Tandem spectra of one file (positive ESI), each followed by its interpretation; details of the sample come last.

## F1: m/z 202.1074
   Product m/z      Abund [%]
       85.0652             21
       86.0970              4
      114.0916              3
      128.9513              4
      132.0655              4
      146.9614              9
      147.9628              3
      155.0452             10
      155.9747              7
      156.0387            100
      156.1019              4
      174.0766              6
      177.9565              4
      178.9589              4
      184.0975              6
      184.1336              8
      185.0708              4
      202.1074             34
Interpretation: Best ion formula, uncertain: C9H16NO4+. The call may need more than this one scan. Some main peaks are unassigned, so the spectrum may be mixed. The spectrum may be mixed. tR 438 s. CE 30.

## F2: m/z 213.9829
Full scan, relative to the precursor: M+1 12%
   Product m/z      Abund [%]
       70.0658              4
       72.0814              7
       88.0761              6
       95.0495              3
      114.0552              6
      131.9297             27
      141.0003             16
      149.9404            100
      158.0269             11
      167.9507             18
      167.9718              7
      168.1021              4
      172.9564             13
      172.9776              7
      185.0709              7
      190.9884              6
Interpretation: Likely iron adduct ion: FeC6H9N3Cl+. Estimated probability 0.69. tR 439 s. CE 30.

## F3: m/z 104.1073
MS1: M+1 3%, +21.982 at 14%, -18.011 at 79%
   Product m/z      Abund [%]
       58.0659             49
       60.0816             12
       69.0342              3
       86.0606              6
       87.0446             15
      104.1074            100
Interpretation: [M]+ of C5H14NO; probably Choline, C[N+](C)(C)CCO or a near isomer. Likely class: Organonitrogen compounds. Estimated probability 0.81. tR 439 s. CE 30.
Fragment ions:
- 58.0659 C3H8N+ (loss of C2H6O)
- 60.0816 C3H10N+ (loss of C2H4O)
- 104.1074 C5H14NO+ precursor
Chance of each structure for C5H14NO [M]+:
- 47% Choline, C[N+](C)(C)CCO
- 53% not listed

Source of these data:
Sample origin: Mus musculus
Mass spectrometer: Thermo Q Exactive Orbitrap
Study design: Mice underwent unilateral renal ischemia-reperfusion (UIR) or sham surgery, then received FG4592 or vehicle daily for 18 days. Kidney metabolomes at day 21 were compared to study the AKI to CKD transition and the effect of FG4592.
This injection: method: positive mode; strain: C57BL/6; treatment: sham surgery; material: kidney; time: day 21 after surgery
Project: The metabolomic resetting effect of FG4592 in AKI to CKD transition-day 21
